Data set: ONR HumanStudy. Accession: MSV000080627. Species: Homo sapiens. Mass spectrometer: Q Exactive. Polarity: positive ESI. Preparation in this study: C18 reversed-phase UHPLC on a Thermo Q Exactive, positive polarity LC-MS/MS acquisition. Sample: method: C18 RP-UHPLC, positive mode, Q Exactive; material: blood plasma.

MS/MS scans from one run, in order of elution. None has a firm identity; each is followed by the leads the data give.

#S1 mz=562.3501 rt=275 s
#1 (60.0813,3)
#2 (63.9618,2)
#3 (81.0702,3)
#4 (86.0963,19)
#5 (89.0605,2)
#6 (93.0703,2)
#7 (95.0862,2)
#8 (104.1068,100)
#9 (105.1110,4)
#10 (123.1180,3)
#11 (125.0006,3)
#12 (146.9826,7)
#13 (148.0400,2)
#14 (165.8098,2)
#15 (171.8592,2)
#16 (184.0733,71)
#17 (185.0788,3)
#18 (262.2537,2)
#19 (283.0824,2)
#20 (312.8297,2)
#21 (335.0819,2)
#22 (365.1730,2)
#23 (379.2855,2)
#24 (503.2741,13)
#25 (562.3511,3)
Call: Tentatively CCCCCCCCCCCCCCCCCC(=O)OCC(COP(=O)([O-])OCC[N+](C)(C)C)OO or a related isomer (C26H54NO8P, [M+Na]+). Class: Glycerophospholipids. This ion alone may not settle the call.

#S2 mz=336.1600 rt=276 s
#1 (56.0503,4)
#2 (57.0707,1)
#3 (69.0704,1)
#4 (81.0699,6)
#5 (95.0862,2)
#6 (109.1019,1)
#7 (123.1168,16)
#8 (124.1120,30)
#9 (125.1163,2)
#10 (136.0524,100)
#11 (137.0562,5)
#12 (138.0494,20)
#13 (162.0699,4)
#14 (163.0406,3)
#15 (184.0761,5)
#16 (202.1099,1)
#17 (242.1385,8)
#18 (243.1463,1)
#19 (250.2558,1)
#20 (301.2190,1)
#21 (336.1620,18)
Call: Low-mass fragments fit 124.1120 C8H14N+, 123.1168 C9H15+, 81.0699 C6H9+.

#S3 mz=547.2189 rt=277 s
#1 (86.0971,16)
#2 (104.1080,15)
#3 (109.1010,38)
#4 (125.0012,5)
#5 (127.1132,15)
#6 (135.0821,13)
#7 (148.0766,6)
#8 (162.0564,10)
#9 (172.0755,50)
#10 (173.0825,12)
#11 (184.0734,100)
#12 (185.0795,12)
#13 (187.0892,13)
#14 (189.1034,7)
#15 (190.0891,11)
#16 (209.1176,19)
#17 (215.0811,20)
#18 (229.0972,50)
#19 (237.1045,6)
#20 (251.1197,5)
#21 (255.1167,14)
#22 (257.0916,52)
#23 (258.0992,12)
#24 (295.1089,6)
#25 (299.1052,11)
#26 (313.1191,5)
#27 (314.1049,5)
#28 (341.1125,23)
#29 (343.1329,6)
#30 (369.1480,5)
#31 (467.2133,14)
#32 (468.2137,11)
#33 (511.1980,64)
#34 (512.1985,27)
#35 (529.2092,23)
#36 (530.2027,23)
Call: Neutral losses: H2O to 529.2092, 2 H2O to 511.1980. Low-mass fragments fit 109.1010 C8H13+, 86.0971 C5H12N+.

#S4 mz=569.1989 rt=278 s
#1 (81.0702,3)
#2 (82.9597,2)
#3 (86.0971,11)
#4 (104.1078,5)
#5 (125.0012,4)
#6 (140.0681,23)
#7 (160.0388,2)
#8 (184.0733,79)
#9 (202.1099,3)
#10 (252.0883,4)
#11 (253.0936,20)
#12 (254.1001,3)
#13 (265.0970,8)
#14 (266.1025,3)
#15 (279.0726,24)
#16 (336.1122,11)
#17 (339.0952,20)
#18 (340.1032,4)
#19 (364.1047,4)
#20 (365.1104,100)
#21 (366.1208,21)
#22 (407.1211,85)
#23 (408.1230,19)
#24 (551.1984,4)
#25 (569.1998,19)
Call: Neutral losses: C8H13NO5 to 366.1208. Low-mass fragments fit 104.1078 C5H14NO+, 86.0971 C5H12N+.

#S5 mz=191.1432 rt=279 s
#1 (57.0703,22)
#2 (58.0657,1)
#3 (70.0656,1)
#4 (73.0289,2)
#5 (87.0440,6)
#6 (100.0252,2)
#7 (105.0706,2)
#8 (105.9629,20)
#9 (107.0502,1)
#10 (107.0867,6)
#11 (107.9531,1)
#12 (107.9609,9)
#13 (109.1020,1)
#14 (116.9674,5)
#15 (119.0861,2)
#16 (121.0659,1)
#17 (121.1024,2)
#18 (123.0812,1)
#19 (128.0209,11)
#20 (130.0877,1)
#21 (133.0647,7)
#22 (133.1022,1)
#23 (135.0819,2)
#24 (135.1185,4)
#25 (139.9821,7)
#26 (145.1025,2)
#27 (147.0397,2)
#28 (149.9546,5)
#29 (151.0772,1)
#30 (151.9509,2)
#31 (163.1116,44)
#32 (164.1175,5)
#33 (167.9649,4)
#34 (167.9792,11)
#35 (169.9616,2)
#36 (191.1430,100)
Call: The ion is C13H19O+. A better scan would help confirm this.

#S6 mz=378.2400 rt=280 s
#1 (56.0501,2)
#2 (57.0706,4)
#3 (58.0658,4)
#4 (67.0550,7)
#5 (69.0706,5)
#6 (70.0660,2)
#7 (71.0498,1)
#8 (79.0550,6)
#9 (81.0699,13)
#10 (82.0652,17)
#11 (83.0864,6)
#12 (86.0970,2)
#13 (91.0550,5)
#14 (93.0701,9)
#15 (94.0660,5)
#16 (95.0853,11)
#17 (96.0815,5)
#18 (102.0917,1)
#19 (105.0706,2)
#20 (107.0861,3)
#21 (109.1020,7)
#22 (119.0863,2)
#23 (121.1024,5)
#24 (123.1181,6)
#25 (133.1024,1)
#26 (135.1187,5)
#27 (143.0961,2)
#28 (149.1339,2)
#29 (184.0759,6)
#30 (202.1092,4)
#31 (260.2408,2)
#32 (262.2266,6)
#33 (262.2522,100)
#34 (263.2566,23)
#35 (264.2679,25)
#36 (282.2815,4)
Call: Fragments: 95.0853 C7H11+, 93.0701 C7H9+, 82.0652 C5H8N+, 81.0699 C6H9+. The ion is C18H37NO5P+.

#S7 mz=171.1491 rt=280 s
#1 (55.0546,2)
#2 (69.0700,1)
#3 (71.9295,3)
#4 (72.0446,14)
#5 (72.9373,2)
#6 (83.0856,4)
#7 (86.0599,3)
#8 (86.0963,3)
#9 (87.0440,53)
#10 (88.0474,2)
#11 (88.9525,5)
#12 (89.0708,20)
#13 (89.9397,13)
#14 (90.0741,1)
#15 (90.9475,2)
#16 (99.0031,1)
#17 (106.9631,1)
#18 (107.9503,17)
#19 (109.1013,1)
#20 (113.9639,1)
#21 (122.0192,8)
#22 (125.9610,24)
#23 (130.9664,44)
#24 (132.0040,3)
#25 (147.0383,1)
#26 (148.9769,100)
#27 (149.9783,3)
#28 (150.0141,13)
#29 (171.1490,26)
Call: Best ion formula, uncertain: C9H19N2O+. Some main peaks are unassigned, so the spectrum may be mixed.

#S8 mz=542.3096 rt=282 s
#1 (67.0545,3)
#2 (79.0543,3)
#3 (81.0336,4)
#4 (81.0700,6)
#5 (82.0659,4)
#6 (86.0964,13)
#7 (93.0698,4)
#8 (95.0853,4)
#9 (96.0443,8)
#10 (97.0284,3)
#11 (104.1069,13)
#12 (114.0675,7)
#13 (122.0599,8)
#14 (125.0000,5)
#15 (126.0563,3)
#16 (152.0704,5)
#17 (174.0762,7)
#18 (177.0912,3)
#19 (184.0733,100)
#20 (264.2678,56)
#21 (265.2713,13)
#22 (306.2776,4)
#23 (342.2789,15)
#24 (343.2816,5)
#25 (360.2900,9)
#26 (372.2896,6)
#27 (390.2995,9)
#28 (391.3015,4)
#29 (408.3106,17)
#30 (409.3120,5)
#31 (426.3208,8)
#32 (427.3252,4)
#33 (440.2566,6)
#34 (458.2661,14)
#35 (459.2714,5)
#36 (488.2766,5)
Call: Best ion formula, uncertain: C24H49NO10P+. A better scan would help confirm this.
